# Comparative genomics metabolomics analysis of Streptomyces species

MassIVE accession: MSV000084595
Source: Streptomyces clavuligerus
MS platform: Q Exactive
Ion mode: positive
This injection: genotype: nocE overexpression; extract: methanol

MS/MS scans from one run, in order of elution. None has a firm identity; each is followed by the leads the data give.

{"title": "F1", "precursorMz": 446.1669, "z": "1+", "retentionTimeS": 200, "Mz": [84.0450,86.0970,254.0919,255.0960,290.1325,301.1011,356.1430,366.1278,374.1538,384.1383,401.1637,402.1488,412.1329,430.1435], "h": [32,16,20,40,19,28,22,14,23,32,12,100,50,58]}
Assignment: Low-mass fragments fit 86.0970 C5H12N+, 84.0450 C4H6NO+. Possible markers: 86.0970 (leucine or isoleucine immonium), 84.0450 (glutamate or glutamine fragment). No confident formula. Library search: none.

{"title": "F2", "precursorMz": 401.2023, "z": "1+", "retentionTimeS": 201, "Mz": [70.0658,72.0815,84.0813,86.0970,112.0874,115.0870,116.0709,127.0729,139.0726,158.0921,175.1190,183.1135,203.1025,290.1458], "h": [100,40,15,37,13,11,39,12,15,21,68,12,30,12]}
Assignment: Tentative composition C17H29N4O7+. Estimated probability 0.54.
Peak formulas, by exact mass: 70.0658: C4H8N+ | 72.0815: C4H10N+ | 84.0813: C5H10N+ | 86.0970: C5H12N+ | 112.0874: C5H10N3+ | 115.0870: C5H11N2O+ | 116.0709: C5H10NO2+ | 139.0726: C3H11N2O4+ | 158.0921: C6H12N3O2+ | 175.1190: C6H15N4O2+ | 183.1135: C9H15N2O2+ | 203.1025: C8H15N2O4+

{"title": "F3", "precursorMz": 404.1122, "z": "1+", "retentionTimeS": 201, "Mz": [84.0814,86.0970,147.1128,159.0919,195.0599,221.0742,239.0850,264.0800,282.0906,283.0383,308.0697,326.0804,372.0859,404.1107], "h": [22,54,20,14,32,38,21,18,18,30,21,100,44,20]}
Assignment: C15H22N3O8S+; most likely C15H21N3O8S as [M+H]+. No structure assigned. A better scan would help confirm this. Estimated probability 0.86.
Candidates for C15H21N3O8S [M+H]+, with the chance of each: COC1(NC(=O)CCCC(N)C(=O)O)C(=O)N2C(C(=O)O)=C(CO)CSC21: 36% | other: 64%
Peak formulas, by exact mass: 84.0814: C5H10N+ | 86.0970: C5H12N+ | 147.1128: C6H15N2O2+ | 159.0919: C10H11N2+ | 195.0599: C9H11N2OS+ | 221.0742: C11H13N2OS+ | 239.0850: C11H15N2O2S+ | 264.0800: C12H14N3O2S+ | 282.0906: C12H16N3O3S+ | 283.0383: C11H11N2O5S+ | 308.0697: C13H14N3O4S+ (C2H8O4 lost) | 326.0804: C13H16N3O5S+ (C2H6O3 lost) | 372.0859: C14H18N3O7S+ (CH4O lost) | 404.1107: C15H22N3O8S+ (precursor)

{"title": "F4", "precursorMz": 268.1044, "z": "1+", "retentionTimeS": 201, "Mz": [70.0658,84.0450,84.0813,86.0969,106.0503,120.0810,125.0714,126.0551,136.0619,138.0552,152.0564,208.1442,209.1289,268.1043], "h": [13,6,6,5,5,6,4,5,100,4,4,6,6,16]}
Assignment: C10H14N5O4+; most likely C10H13N5O4 as [M+H]+. No structure assigned. Estimated probability 0.82.
Peak formulas, by exact mass: 70.0658: C4H8N+ | 84.0450: C4H6NO+ | 84.0813: C5H10N+ | 106.0503: C3H8NO3+ | 120.0810: C8H10N+ | 125.0714: C6H9N2O+ | 126.0551: C6H8NO2+ | 136.0619: C5H6N5+ | 152.0564: C5H6N5O+ | 268.1043: C10H14N5O4+ (precursor)

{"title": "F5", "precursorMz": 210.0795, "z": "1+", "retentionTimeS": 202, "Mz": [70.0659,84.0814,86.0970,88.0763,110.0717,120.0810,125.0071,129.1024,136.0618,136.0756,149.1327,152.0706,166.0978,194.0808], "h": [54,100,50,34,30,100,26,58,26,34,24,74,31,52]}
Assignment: Tentative composition C7H16NO4S+. A better scan would help confirm this.

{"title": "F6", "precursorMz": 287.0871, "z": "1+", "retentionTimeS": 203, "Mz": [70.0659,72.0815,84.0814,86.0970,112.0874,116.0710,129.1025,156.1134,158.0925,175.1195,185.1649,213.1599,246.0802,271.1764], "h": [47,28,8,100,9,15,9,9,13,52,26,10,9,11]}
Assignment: Composition C11H15N2O7+; not identified further. Class: Carboxylic acids and derivatives. A better scan would help confirm this. Estimated probability 0.95.
Peak formulas, by exact mass: 70.0659: C4H8N+ | 72.0815: C4H10N+ | 84.0814: C5H10N+ | 86.0970: C5H12N+ | 116.0710: C5H10NO2+

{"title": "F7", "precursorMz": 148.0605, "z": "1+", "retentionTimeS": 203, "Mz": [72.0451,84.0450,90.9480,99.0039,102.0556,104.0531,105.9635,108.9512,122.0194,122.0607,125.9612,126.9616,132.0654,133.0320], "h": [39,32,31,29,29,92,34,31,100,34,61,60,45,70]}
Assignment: Tentative composition C5H10NO4+. Much of the strong signal is not assigned to this ion.

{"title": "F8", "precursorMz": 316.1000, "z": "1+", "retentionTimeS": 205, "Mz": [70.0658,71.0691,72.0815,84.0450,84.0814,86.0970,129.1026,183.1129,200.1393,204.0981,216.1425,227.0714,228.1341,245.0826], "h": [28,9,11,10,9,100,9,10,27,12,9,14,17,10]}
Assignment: Likely N-Acetylmuramic Acid, CC(=O)NC1C(O)OC(CO)C(O)C1OC(C)C(=O)O or a close isomer (C11H19NO8, [M+Na]+). A better scan would help confirm this. Estimated probability 0.71.
Candidates for C11H19NO8 [M+Na]+, with the chance of each: N-Acetylmuramic Acid, CC(=O)NC1C(O)OC(CO)C(O)C1OC(C)C(=O)O: 40% | other: 60%
Peak formulas, by exact mass: 70.0658: C4H8N+ | 72.0815: C4H10N+ | 84.0450: C4H6NO+ | 84.0814: C5H10N+ | 86.0970: C5H12N+

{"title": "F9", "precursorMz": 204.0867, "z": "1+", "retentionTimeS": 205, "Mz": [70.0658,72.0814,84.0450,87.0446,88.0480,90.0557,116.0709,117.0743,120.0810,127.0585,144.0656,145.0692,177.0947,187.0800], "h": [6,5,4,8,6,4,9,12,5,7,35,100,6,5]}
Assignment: C8H14NO5+; most likely C8H13NO5 as [M+H]+. No structure assigned. Much of the strong signal is not assigned to this ion.

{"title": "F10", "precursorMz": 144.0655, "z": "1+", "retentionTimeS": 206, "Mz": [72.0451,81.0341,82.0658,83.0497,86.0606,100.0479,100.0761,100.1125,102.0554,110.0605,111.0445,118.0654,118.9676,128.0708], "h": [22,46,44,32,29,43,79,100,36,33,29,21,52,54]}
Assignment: Composition C6H10NO3+; not identified further. Estimated probability 0.95.
Peak formulas, by exact mass: 72.0451: C3H6NO+ (C3H4O2 lost) | 81.0341: C5H5O+ (CH5NO2 lost) | 82.0658: C5H8N+ (CH2O3 lost) | 83.0497: C5H7O+ (CH3NO2 lost) | 86.0606: C4H8NO+ (C2H2O2 lost) | 100.0761: C5H10NO+ (CO2 lost) | 102.0554: C4H8NO2+ (C2H2O lost)

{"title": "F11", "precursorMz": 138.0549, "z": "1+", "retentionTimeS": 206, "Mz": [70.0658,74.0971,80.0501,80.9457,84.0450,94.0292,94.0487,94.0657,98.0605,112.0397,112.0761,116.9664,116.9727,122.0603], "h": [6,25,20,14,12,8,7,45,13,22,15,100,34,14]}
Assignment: Composition C7H8NO2+; not identified further. Much of the strong signal is not assigned to this ion.

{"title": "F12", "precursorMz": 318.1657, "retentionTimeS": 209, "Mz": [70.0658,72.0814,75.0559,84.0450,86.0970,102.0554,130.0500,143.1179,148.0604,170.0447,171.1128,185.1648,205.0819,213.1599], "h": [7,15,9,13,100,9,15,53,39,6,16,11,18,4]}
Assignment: [M+H]+ of C13H23N3O6; a weak lead is Leu-Gly-Glu, CC(C)CC(N)C(=O)NCC(=O)NC(CCC(=O)O)C(=O)O or something close to it. Estimated probability 0.51.
Peak formulas, by exact mass: 70.0658: C4H8N+ | 72.0814: C4H10N+ | 75.0559: C2H7N2O+ | 84.0450: C4H6NO+ | 86.0970: C5H12N+ | 102.0554: C4H8NO2+ | 130.0500: C5H8NO3+ | 143.1179: C7H15N2O+ | 148.0604: C5H10NO4+ | 170.0447: C7H8NO4+ | 171.1128: C8H15N2O2+ | 185.1648: C10H21N2O+ | 205.0819: C7H13N2O5+ | 213.1599: C11H21N2O2+

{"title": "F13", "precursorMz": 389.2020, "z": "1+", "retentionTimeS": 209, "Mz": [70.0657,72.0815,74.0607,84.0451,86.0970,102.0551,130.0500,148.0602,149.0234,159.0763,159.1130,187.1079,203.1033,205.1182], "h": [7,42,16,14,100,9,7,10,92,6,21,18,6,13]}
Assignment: Low-mass fragments fit 159.1130 C7H15N2O2+, 159.0763 C6H11N2O3+, 130.0500 C5H8NO3+, 102.0551 C4H8NO2+, 86.0970 C5H12N+, 84.0451 C4H6NO+, 74.0607 C3H8NO+, 72.0815 C4H10N+, 70.0657 C4H8N+. Possible markers: 86.0970 (leucine or isoleucine immonium). No confident formula. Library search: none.

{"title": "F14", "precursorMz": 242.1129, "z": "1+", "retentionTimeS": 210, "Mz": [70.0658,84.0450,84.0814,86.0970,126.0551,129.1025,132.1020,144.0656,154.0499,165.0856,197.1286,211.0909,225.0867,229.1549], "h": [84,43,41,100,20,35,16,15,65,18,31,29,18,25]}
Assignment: C10H16N3O4+; most likely C10H15N3O4 as [M+H]+. No structure assigned. A better scan would help confirm this. Estimated probability 0.79.
Peak formulas, by exact mass: 70.0658: C4H8N+ | 84.0450: C4H6NO+ | 84.0814: C5H10N+ | 86.0970: C5H12N+ | 126.0551: C6H8NO2+ | 129.1025: C6H13N2O+ | 132.1020: C6H14NO2+ | 144.0656: C6H10NO3+ (C4H6N2O lost) | 154.0499: C7H8NO3+ (C3H8N2O lost) | 225.0867: C10H13N2O4+ (NH3 lost)

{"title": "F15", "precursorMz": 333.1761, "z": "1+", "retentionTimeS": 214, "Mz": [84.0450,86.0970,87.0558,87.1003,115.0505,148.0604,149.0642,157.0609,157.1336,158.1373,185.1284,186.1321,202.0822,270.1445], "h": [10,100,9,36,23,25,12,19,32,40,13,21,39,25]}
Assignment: C13H25N4O6+; most likely C13H24N4O6 as [M+H]+. No structure assigned. Estimated probability 0.81.
Peak formulas, by exact mass: 84.0450: C4H6NO+ | 86.0970: C5H12N+ | 87.0558: C3H7N2O+ | 115.0505: C4H7N2O2+ | 148.0604: C5H10NO4+ | 157.0609: C6H9N2O3+ | 157.1336: C8H17N2O+ | 185.1284: C9H17N2O2+ | 202.0822: C7H12N3O4+ | 270.1445: C12H20N3O4+ (CH5NO2 lost)

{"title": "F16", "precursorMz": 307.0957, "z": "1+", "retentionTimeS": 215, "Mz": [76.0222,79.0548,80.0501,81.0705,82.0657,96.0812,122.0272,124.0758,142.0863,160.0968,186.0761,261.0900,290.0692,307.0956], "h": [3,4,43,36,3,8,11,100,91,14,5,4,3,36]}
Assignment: C11H19N2O6S+; most likely C11H18N2O6S as [M+H]+. No structure assigned. Estimated probability 0.87.
Peak formulas, by exact mass: 79.0548: C6H7+ | 80.0501: C5H6N+ | 81.0705: C6H9+ | 96.0812: C6H10N+ | 122.0272: C3H8NO2S+ | 124.0758: C7H10NO+ | 142.0863: C7H12NO2+ | 160.0968: C7H14NO3+ | 186.0761: C8H12NO4+ | 261.0900: C10H17N2O4S+ (CH2O2 lost) | 307.0956: C11H19N2O6S+ (precursor)

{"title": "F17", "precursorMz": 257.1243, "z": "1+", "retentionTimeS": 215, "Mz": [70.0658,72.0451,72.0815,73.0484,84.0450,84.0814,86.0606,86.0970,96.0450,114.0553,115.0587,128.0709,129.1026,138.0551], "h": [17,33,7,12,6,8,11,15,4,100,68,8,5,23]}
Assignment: Tentative composition C10H17N4O4+. Estimated probability 0.51.
Peak formulas, by exact mass: 70.0658: C4H8N+ | 72.0451: C3H6NO+ | 72.0815: C4H10N+ | 84.0450: C4H6NO+ | 84.0814: C5H10N+ | 86.0606: C4H8NO+ | 86.0970: C5H12N+ | 96.0450: C5H6NO+ | 114.0553: C5H8NO2+ | 128.0709: C6H10NO2+ | 129.1026: C6H13N2O+ | 138.0551: C7H8NO2+

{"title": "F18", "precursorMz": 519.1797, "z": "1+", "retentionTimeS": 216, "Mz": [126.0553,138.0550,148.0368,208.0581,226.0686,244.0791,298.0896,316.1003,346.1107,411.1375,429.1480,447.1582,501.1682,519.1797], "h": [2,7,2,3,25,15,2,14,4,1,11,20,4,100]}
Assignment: [M+Na]+ of C19H32N2O13, probably (NAG)(NAM)-None, CC(=O)NC1C(OC2C(CO)OC(O)C(NC(C)=O)C2OC(C)C(=O)O)OC(CO)C(O)C1O. Estimated probability 0.75.
Candidates for C19H32N2O13 [M+Na]+, with the chance of each: (NAG)(NAM)-None, CC(=O)NC1C(OC2C(CO)OC(O)C(NC(C)=O)C2OC(C)C(=O)O)OC(CO)C(O)C1O: 75% | CC(=O)NC(C=O)C(OC(C)C(=O)O)C(OC1OC(CO)C(O)C(O)C1NC(C)=O)C(O)CO: 10% | beta-MurNAc-(1->4)-GlcpNAc, CC(=O)NC1C(O)OC(CO)C(OC2OC(CO)C(O)C(OC(C)C(=O)O)C2NC(C)=O)C1O: 3% | other: 12%
Peak formulas, by exact mass: 126.0553: C6H8NO2+ | 138.0550: C7H8NO2+ | 148.0368: C6H7NNaO2+ | 208.0581: C8H11NNaO4+ | 226.0686: C8H13NNaO5+ | 244.0791: C8H15NNaO6+ | 298.0896: C11H17NNaO7+ | 316.1003: C11H19NNaO8+ | 346.1107: C12H21NNaO9+ | 411.1375: C16H24N2NaO9+ | 429.1480: C16H26N2NaO10+ (C3H6O3 lost) | 447.1582: C16H28N2NaO11+ (C3H4O2 lost) | 519.1797: C19H32N2NaO13+ (precursor)

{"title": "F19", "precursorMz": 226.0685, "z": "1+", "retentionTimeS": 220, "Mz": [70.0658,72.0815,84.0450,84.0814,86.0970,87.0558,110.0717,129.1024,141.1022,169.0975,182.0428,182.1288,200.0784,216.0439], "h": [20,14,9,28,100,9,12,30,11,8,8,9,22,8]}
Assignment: Tentative composition C8H13NNaO5+. Another ion of the same compound would help confirm this. Estimated probability 0.83.
Peak formulas, by exact mass: 70.0658: C4H8N+ | 72.0815: C4H10N+ | 84.0450: C4H6NO+ | 84.0814: C5H10N+ | 86.0970: C5H12N+ | 182.0428: C6H9NNaO4+ (C2H4O lost)

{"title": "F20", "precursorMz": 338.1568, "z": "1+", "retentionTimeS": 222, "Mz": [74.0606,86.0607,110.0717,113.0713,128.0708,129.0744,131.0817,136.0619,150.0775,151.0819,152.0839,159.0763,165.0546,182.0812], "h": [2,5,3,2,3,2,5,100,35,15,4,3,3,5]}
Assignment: C13H20N7O4+; most likely C13H19N7O4 as [M+H]+. No structure assigned. A better scan would help confirm this. Estimated probability 0.76.
Peak formulas, by exact mass: 86.0607: C4H8NO+ | 131.0817: C5H11N2O2+ | 136.0619: C5H6N5+ | 150.0775: C6H8N5+ | 182.0812: C9H12NO3+

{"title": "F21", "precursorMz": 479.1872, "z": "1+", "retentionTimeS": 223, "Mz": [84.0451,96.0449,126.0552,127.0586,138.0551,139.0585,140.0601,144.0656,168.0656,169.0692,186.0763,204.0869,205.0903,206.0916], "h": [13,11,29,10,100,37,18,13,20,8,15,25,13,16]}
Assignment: Likely (NAG)(NAM)-None, CC(=O)NC1C(OC2C(CO)OC(O)C(NC(C)=O)C2OC(C)C(=O)O)OC(CO)C(O)C1O or a close isomer (C19H32N2O13, [M+H-H2O]+). Class: Organooxygen compounds. Estimated probability 0.78.
Candidates, with the chance of each: (NAG)(NAM)-None, CC(=O)NC1C(OC2C(CO)OC(O)C(NC(C)=O)C2OC(C)C(=O)O)OC(CO)C(O)C1O as [M+H-H2O]+: 12% | (NAG)(anNAM)-None, CC(=O)NC1C(OC2C3COC(O3)C(NC(C)=O)C2OC(C)C(=O)O)OC(CO)C(O)C1O as [M+H]+: 4% | other: 84%
Peak formulas, by exact mass: 84.0451: C4H6NO+ | 96.0449: C5H6NO+ | 126.0552: C6H8NO2+ | 138.0551: C7H8NO2+ | 144.0656: C6H10NO3+ | 168.0656: C8H10NO3+ | 186.0763: C8H12NO4+ | 204.0869: C8H14NO5+

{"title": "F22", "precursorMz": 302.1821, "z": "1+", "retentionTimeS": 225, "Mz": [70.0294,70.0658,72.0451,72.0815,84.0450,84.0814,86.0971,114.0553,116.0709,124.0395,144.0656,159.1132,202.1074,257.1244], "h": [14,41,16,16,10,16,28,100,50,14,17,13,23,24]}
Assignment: C12H24N5O4+; most likely C12H23N5O4 as [M+H]+. No structure assigned. A better scan would help confirm this. Estimated probability 0.78.
Peak formulas, by exact mass: 70.0294: C3H4NO+ | 70.0658: C4H8N+ | 72.0451: C3H6NO+ | 72.0815: C4H10N+ | 84.0450: C4H6NO+ | 84.0814: C5H10N+ | 86.0971: C5H12N+ | 114.0553: C5H8NO2+ | 116.0709: C5H10NO2+ | 124.0395: C6H6NO2+ | 144.0656: C6H10NO3+ | 159.1132: C7H15N2O2+ | 202.1074: C9H16NO4+ | 257.1244: C10H17N4O4+ (C2H7N lost)

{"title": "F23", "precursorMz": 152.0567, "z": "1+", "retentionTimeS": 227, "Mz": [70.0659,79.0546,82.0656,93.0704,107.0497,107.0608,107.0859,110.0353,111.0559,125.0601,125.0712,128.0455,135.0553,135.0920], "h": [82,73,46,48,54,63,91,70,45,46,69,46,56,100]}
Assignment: Tentative composition C5H6N5O+. Much of the strong signal is not assigned to this ion.

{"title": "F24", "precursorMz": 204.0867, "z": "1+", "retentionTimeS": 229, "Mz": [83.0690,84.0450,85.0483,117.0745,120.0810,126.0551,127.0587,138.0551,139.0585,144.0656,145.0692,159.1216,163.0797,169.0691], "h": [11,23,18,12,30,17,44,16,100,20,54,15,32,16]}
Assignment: Composition C8H14NO5+; not identified further. A better scan would help confirm this. Much of the strong signal is not assigned to this ion.

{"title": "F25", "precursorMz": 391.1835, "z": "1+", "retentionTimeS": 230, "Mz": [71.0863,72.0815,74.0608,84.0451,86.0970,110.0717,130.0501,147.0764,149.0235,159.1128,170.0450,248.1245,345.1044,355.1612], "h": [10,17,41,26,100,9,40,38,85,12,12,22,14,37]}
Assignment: Low-mass fragments fit 159.1128 C7H15N2O2+, 147.0764 C5H11N2O3+, 130.0501 C5H8NO3+, 110.0717 C5H8N3+, 86.0970 C5H12N+, 84.0451 C4H6NO+, 74.0608 C3H8NO+. Possible markers: 86.0970 (leucine or isoleucine immonium), 84.0451 (glutamate or glutamine fragment). No confident formula. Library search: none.

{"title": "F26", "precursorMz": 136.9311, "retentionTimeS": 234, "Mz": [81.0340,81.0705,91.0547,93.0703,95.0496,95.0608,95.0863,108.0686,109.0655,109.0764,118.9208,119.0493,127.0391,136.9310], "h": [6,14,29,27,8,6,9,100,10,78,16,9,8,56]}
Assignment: Precursor loses H2O to 118.9208. No confident formula. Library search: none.

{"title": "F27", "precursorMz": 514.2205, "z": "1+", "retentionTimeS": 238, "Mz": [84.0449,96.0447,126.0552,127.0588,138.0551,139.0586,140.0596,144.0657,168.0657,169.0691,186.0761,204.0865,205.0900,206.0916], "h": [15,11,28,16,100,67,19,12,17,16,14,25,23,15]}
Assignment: Low-mass fragments fit 168.0657 C8H10NO3+, 144.0657 C6H10NO3+, 138.0551 C7H8NO2+, 126.0552 C6H8NO2+, 96.0447 C5H6NO+, 84.0449 C4H6NO+. Possible markers: 84.0449 (glutamate or glutamine fragment). No confident formula. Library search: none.

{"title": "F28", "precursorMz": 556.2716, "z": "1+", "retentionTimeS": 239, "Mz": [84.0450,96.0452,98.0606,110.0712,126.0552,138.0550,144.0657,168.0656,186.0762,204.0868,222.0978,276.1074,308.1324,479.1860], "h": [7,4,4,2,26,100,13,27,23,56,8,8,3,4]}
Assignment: C22H42N3O13+; most likely C22H38N2O13 as [M+NH4]+. No structure assigned. Estimated probability 0.78.
Peak formulas, by exact mass: 84.0450: C4H6NO+ | 96.0452: C5H6NO+ | 98.0606: C5H8NO+ | 126.0552: C6H8NO2+ | 138.0550: C7H8NO2+ | 144.0657: C6H10NO3+ | 168.0656: C8H10NO3+ | 186.0762: C8H12NO4+ | 204.0868: C8H14NO5+ | 222.0978: C8H16NO6+ | 276.1074: C11H18NO7+

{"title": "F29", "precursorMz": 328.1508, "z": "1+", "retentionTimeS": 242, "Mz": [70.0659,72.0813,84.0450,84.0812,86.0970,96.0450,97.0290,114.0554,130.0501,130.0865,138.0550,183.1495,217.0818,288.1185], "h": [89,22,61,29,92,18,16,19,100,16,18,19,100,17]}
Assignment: C14H22N3O6+; most likely C14H21N3O6 as [M+H]+. No structure assigned. Estimated probability 0.84.
Peak formulas, by exact mass: 70.0659: C4H8N+ | 72.0813: C4H10N+ | 84.0450: C4H6NO+ | 84.0812: C5H10N+ | 86.0970: C5H12N+ | 96.0450: C5H6NO+ | 97.0290: C5H5O2+ | 114.0554: C5H8NO2+ | 130.0501: C5H8NO3+ | 130.0865: C6H12NO2+ | 138.0550: C7H8NO2+ | 183.1495: C10H19N2O+ | 217.0818: C8H13N2O5+
